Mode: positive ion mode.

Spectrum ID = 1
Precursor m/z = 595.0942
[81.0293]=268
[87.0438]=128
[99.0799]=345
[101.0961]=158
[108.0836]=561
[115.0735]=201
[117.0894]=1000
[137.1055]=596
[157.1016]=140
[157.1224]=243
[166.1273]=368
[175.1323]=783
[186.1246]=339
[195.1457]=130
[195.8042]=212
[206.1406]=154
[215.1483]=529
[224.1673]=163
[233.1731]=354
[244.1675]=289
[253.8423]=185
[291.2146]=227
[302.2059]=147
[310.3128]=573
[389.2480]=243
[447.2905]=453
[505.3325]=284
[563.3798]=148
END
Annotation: By mass alone: 157.1224 C9H17O2+, 157.1016 C12H13+, 101.0961 C6H13O+, 87.0438 C4H7O2+. Retention time: 9.4 min.

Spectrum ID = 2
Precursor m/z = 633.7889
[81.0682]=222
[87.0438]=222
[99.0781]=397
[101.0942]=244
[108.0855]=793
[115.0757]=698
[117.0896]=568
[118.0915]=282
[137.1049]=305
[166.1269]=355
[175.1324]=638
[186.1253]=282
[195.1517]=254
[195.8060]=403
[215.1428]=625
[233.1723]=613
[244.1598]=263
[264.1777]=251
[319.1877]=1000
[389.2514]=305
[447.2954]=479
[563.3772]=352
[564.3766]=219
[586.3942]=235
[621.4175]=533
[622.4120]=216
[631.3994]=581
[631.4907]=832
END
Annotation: By mass alone: 115.0757 C6H11O2+, 87.0438 C4H7O2+. Retention time: 9.8 min.

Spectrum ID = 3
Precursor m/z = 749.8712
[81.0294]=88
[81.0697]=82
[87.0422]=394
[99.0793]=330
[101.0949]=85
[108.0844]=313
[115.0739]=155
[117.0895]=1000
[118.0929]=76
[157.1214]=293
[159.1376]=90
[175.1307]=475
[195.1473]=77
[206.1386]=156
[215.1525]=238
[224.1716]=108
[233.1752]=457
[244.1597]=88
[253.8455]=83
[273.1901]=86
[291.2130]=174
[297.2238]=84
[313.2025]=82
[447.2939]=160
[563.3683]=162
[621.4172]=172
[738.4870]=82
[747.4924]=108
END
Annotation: By mass alone: 81.0697 C6H9+. Retention time: 9.3 min.

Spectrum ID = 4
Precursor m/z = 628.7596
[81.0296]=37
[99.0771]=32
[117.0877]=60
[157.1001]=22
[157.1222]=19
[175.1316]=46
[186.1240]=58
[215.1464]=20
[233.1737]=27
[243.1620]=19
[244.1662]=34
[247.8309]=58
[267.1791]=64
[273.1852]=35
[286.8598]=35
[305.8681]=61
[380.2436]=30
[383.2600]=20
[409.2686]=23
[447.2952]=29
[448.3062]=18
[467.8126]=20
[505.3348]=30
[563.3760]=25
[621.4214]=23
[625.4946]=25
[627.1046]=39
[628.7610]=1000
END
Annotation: Likely inorganic or metal-containing ion. This scan alone may not settle the call. Estimated probability 0.76. Retention time: 9.5 min.

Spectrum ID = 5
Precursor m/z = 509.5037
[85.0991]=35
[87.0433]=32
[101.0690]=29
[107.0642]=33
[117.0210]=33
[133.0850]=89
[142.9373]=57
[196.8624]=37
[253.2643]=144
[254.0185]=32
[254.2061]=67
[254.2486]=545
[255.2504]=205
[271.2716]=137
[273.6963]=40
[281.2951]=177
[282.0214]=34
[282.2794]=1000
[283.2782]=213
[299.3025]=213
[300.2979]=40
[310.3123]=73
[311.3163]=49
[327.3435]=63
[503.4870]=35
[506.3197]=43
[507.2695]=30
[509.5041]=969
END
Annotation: [M+H]+ of C32H64N2O2; a weak lead is N-[2-(tetradecanoylamino)ethyl]hexadecanamide, CCCCCCCCCCCCCCCC(=O)NCCNC(=O)CCCCCCCCCCCCC or something close to it. This scan alone may not settle the call. Estimated probability 0.61. Retention time: 9.7 min.
Ranked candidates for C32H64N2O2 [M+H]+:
- N-[2-(tetradecanoylamino)ethyl]hexadecanamide, CCCCCCCCCCCCCCCC(=O)NCCNC(=O)CCCCCCCCCCCCC (61%)
- something else (39%)

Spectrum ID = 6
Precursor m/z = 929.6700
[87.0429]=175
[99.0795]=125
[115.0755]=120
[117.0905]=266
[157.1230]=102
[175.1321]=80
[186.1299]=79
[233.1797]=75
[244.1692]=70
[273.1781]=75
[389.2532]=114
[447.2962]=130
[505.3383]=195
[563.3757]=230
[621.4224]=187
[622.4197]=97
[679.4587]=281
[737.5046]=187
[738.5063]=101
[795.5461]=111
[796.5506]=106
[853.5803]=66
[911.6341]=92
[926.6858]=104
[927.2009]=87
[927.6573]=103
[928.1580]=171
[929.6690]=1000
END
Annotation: By mass alone: 157.1230 C9H17O2+, 115.0755 C6H11O2+. Retention time: 9.5 min.

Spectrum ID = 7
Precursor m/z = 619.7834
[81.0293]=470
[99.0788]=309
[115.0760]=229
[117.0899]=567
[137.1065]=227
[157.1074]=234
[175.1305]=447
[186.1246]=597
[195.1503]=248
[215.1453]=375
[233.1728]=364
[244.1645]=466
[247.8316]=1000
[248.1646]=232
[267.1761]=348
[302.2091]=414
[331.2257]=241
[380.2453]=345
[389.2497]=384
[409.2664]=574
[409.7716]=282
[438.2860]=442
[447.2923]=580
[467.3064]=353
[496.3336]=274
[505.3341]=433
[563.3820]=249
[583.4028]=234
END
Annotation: By mass alone: 157.1074 C6H13N4O+, 137.1065 C8H13N2+, 115.0760 C6H11O2+. Retention time: 9.6 min.

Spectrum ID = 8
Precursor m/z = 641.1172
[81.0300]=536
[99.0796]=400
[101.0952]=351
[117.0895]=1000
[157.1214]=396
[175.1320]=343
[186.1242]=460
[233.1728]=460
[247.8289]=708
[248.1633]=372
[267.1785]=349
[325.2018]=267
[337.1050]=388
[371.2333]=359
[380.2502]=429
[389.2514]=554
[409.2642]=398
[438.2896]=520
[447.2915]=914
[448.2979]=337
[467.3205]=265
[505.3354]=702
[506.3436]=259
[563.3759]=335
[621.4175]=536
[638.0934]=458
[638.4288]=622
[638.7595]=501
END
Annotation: Ion formula probably C30H25O16+. This scan alone may not settle the call. Much of the strong signal is not assigned to this ion. Retention time: 9.8 min.

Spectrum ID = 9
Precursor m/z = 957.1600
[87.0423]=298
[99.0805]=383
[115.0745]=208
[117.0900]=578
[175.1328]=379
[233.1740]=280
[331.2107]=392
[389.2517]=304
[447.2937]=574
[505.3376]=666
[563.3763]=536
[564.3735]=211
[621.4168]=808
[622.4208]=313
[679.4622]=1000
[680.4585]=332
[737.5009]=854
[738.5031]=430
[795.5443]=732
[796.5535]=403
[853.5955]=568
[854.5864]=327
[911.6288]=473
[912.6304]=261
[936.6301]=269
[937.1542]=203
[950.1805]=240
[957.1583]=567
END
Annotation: Mass differences fit HF to 937.1542. By mass alone: 99.0805 C6H11O+. Retention time: 9.8 min.

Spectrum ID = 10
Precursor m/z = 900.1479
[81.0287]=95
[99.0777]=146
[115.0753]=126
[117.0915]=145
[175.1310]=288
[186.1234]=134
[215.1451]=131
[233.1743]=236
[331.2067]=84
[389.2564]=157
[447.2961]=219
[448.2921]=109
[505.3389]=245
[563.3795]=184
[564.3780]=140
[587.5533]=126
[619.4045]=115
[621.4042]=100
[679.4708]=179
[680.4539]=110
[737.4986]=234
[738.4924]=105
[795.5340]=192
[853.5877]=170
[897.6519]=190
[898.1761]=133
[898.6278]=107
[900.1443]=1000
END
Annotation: By mass alone: 117.0915 C6H13O2+, 115.0753 C6H11O2+. Retention time: 9.3 min.

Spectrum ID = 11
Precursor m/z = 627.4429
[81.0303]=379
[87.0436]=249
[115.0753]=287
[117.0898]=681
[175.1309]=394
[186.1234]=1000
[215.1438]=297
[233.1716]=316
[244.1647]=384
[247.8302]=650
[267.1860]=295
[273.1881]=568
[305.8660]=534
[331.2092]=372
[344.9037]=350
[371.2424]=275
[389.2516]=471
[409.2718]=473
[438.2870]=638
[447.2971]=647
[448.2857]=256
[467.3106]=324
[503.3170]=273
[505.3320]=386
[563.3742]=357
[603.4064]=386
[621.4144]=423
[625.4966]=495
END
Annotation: By mass alone: 115.0753 C6H11O2+, 87.0436 C4H7O2+. Retention time: 9.5 min.

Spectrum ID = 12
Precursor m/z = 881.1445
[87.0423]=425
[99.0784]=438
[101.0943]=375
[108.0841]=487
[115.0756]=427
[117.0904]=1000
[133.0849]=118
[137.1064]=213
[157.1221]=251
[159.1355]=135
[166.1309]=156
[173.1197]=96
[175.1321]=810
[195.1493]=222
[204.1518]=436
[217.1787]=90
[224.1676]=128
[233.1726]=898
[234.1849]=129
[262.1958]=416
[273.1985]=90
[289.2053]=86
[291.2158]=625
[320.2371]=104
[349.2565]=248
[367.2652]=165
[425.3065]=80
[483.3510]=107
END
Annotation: By mass alone: 137.1064 C8H13N2+, 115.0756 C6H11O2+. Retention time: 9.3 min.

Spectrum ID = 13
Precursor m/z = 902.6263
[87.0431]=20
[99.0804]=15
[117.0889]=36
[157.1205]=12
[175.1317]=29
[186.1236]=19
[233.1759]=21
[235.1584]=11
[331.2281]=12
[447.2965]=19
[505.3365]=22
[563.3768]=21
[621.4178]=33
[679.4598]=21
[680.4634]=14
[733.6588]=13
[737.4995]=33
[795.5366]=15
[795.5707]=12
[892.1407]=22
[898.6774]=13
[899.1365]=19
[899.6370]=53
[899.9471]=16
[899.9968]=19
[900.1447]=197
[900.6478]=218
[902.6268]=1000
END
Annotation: By mass alone: 99.0804 C6H11O+, 87.0431 C4H7O2+. Retention time: 9.3 min.

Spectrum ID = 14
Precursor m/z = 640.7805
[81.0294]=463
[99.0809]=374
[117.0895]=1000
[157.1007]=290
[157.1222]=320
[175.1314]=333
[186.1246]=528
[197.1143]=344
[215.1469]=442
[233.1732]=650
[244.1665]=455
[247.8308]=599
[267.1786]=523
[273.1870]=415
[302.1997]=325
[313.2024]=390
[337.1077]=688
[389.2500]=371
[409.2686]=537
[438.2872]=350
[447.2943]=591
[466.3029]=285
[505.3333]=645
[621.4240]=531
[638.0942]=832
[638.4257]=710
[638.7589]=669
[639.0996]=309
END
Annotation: By mass alone: 157.1222 C9H17O2+, 157.1007 C12H13+, 99.0809 C6H11O+. Retention time: 9.8 min.

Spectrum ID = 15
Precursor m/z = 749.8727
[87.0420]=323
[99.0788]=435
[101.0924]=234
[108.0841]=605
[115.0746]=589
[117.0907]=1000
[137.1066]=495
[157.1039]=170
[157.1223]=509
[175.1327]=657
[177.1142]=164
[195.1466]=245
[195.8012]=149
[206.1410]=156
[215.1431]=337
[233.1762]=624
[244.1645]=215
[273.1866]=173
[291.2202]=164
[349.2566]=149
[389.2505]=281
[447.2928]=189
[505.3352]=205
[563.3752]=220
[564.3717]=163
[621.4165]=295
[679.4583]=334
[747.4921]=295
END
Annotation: By mass alone: 157.1223 C9H17O2+, 137.1066 C8H13N2+. Retention time: 9.3 min.

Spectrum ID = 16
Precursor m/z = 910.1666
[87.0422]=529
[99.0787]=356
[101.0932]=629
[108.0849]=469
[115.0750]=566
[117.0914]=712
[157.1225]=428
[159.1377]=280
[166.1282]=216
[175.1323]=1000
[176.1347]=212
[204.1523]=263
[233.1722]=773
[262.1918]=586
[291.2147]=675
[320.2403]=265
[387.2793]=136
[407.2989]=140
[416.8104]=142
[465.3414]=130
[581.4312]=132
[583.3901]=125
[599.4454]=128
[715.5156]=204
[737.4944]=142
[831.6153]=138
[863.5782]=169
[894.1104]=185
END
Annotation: By mass alone: 157.1225 C9H17O2+, 117.0914 C6H13O2+. Retention time: 9.6 min.

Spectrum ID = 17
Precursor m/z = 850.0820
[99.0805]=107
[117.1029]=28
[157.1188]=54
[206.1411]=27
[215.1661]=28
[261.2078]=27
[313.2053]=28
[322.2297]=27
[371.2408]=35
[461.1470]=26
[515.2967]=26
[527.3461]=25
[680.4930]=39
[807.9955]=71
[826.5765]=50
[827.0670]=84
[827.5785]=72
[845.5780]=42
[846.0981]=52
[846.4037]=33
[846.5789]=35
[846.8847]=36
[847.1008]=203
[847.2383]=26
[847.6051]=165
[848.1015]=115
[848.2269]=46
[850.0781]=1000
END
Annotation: By mass alone: 117.1029 C5H13N2O+, 99.0805 C6H11O+. Retention time: 9.8 min.

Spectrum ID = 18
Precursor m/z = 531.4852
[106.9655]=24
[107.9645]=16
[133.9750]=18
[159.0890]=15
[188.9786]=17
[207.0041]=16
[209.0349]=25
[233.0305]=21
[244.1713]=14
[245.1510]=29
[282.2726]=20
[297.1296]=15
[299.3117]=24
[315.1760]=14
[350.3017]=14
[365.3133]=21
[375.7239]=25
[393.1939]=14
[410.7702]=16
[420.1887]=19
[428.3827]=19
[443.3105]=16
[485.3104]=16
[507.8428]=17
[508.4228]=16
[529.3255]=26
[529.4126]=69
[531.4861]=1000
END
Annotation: The ion is C32H64N2NaO2+. Another ion of the same compound would help confirm this. Retention time: 9.7 min.

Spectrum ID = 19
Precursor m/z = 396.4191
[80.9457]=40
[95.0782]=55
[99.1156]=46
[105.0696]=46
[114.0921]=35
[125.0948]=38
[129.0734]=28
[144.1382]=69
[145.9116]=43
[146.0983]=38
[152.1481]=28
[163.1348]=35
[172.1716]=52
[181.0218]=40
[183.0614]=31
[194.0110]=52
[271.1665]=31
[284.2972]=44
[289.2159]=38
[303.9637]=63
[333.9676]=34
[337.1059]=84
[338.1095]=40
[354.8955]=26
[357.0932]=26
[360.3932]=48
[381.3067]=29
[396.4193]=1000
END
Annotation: Ion formula probably C26H54NO+. This scan alone may not settle the call. Retention time: 9.4 min.

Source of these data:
Organism: Homo sapiens
Instrument: maXis
Sample: material: feces
Project: Danone fermentation study
MassIVE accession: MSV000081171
